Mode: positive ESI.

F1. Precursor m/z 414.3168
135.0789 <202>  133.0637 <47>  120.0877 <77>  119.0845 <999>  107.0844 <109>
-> Ion formula probably C23H44NO5+. RT 5.9 min.

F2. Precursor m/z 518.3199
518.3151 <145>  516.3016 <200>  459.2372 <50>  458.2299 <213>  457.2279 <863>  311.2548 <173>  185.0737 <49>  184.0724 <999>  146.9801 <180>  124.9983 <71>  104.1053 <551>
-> Peaks explained: 311.2548 C19H35O3+, 124.9983 C2H6O4P+, 104.1053 C5H14NO+. Likely formula C26H48NO7P ([M+H]+, ion C26H49NO7P+). Class: Glycerophospholipids. RT 6.2 min.

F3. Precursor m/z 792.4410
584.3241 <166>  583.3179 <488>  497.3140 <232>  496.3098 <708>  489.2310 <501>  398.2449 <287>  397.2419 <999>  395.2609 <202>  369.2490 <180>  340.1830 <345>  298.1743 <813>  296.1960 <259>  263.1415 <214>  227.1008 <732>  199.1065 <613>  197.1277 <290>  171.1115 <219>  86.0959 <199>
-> Small ions: 86.0959 C5H12N+. RT 4.6 min.

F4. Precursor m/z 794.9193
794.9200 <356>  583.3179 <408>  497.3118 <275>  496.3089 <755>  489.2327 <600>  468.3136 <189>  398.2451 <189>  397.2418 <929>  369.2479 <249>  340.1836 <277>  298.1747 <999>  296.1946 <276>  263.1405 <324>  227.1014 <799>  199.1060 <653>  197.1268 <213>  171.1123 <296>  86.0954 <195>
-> Small ions: 86.0954 C5H12N+. RT 4.6 min.

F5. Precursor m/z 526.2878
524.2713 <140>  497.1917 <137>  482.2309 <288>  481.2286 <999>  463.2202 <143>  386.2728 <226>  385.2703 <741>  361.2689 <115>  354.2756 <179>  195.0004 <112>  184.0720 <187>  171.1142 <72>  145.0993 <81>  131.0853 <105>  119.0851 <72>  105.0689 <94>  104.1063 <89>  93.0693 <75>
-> Mass differences fit C2H7N to 481.2286, C2H8NO4P to 385.2703. Ion formula probably C27H45NO7P+. Class: Glycerophospholipids. RT 6.4 min.

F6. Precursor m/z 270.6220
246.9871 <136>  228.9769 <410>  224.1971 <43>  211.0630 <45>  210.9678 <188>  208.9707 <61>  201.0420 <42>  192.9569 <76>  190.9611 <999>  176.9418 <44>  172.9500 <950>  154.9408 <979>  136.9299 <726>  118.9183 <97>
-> Likely inorganic or metal-containing ion. RT 6.4 min.

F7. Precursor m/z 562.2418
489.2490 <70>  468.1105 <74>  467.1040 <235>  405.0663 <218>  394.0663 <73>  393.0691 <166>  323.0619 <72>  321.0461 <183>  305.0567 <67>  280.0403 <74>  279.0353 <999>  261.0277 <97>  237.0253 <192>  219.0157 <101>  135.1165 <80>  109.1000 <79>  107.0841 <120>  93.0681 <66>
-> Small ions: 135.1165 C10H15+. RT 4.6 min.

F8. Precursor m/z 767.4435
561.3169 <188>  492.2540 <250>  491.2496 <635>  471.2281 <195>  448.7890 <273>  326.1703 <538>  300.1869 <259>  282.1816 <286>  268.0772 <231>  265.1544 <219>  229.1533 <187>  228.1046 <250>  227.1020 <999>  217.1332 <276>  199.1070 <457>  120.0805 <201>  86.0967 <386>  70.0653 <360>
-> Small ions: 86.0967 C5H12N+, 70.0653 C4H8N+. RT 4.7 min.

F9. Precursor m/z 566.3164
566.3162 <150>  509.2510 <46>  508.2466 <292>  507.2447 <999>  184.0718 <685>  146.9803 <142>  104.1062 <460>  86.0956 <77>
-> Mass differences fit C3H9N to 507.2447. Peaks explained: 507.2447 C25H41NaO7P+, 146.9803 C2H5NaO4P+, 104.1062 C5H14NO+, 86.0956 C5H12N+. A weak lead: LPC 20:4, C28H50NO7P, [M+Na]+. RT 6.4 min.

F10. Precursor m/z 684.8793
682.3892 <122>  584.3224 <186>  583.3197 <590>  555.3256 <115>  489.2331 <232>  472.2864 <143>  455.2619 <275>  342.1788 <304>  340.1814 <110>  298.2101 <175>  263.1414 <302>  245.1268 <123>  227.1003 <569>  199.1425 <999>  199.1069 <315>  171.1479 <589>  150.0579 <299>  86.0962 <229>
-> Small ions: 86.0962 C5H12N+. RT 4.6 min.

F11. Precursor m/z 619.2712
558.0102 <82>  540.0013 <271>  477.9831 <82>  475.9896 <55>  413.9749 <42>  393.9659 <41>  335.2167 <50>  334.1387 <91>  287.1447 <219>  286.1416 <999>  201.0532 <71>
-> Ranked ion formulas (unconfirmed): C32H43O12+ (score 0.13, explains 51%). RT 5.7 min.

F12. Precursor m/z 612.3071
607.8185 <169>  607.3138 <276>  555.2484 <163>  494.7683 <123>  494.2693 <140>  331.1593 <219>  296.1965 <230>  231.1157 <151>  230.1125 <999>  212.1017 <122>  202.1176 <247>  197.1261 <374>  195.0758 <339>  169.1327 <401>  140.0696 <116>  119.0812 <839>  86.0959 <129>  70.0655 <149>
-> Small ions: 86.0959 C5H12N+, 70.0655 C4H8N+. RT 4.6 min.

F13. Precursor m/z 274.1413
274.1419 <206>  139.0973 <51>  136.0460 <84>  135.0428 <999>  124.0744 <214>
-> Main product ions: 135.0428 C8H7O2+, 124.0744 C7H10NO+. Likely Piperamide-C5:1, O=C(C=CCCc1ccc2c(c1)OCO2)N1CCCC1 (C16H19NO3, [M+H]+). Class: Benzodioxoles. RT 5.1 min.
Candidates for C16H19NO3 [M+H]+, with the chance of each: Piperamide-C5:1, O=C(C=CCCc1ccc2c(c1)OCO2)N1CCCC1 (0.71) | none of these (0.29)

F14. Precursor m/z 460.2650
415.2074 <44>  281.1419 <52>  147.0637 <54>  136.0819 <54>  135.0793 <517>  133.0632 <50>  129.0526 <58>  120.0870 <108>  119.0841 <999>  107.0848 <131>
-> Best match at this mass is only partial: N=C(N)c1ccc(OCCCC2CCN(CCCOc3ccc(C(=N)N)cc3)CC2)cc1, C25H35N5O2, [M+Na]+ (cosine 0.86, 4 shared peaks). RT 5.9 min.

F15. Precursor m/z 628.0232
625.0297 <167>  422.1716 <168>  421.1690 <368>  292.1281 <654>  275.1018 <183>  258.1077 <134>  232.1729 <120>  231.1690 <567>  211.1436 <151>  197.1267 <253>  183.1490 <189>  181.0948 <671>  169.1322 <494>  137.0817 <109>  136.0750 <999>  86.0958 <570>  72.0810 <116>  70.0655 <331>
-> Small ions: 86.0958 C5H12N+, 72.0810 C4H10N+, 70.0655 C4H8N+. RT 4.5 min.

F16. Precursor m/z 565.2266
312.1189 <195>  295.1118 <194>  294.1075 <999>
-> Ion formula probably C32H34N2NaO6+. RT 5.2 min.

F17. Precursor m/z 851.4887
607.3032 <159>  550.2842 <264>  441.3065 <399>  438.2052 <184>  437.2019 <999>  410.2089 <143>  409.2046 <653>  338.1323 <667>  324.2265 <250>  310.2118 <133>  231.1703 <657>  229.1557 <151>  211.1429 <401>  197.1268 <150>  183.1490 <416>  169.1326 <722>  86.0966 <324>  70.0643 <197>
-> Small ions: 86.0966 C5H12N+, 70.0643 C4H8N+. RT 4.8 min.

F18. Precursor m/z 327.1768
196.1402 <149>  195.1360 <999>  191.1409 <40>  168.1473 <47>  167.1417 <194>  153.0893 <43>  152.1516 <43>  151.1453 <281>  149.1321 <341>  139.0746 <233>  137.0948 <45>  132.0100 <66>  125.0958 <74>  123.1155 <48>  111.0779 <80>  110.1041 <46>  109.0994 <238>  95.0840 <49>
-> Mass differences fit C5H8O4 to 195.1360, C6H8O6 to 151.1453. Likely formula C17H26O6 ([M+H]+, ion C17H27O6+). RT 5.6 min.

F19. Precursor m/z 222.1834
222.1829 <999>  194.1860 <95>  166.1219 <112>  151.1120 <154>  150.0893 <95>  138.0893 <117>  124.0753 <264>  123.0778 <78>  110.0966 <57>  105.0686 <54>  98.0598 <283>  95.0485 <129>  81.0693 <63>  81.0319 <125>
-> Mass differences fit C4H8 to 166.1219. Likely the lipid FA 10:2 amide of pyrrolidine (C14H23NO, [M+H]+). RT 6.2 min.

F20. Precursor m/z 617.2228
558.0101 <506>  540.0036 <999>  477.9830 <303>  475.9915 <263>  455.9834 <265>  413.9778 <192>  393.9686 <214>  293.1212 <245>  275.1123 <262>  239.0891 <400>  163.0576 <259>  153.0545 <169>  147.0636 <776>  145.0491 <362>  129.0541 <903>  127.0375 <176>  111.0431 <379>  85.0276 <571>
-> Mass differences fit C12H20O10 to 293.1212. The ion is C24H41O18+. RT 4.5 min.

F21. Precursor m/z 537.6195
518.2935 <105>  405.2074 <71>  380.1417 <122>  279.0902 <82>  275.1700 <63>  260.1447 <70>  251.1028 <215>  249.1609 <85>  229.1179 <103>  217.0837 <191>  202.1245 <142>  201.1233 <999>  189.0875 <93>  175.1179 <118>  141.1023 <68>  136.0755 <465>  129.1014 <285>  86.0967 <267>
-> Small ions: 86.0967 C5H12N+. RT 4.7 min.

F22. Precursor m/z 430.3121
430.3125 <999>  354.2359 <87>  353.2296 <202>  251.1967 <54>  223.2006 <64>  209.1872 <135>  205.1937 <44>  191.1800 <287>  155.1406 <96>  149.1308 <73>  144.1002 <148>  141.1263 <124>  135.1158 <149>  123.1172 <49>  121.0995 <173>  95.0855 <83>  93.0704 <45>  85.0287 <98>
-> Peaks explained: 353.2296 C20H33O5+, 191.1800 C14H23+. Likely formula C23H43NO6 ([M+H]+, ion C23H44NO6+). RT 5.4 min.

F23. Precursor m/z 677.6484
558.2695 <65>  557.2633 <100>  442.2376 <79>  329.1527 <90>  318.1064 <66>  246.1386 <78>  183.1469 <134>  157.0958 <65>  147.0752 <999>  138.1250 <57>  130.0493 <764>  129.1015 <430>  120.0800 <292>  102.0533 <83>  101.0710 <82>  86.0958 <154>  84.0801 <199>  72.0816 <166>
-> Small ions: 102.0533 C4H8NO2+, 101.0710 C4H9N2O+, 86.0958 C5H12N+, 84.0801 C5H10N+, 72.0816 C4H10N+. RT 4.5 min.

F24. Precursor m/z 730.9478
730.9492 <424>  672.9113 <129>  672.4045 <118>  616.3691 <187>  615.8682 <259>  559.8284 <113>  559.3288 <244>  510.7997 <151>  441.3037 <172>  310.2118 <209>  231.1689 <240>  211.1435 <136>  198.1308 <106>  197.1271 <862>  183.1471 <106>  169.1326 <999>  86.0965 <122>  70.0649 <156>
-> Small ions: 86.0965 C5H12N+, 70.0649 C4H8N+. RT 4.5 min.

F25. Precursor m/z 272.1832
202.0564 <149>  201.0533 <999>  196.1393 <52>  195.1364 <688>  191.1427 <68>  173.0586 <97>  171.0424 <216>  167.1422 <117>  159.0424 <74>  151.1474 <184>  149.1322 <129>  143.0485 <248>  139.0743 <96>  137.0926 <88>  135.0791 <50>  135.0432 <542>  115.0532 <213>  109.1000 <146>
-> Likely formula C14H22O4 ([M+NH4]+, ion C14H26NO4+). RT 5.1 min.

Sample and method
Source given for the study: food metagenome
Mass spectrometer: maXis
Study design: Untargeted LC-MS/MS metabolomics of simple and complex foods extracted in ethanol, part of a global food survey (plate 1). Samples were run at different dilutions alongside solvent blanks and standard mixes.
Preparation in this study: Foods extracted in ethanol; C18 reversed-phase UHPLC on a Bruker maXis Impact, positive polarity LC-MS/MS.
Extract: ethanol
Dose: 1x dilution
Method: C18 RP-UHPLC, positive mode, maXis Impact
Material: food
Project: FOOD Project - Plate 1
Keywords: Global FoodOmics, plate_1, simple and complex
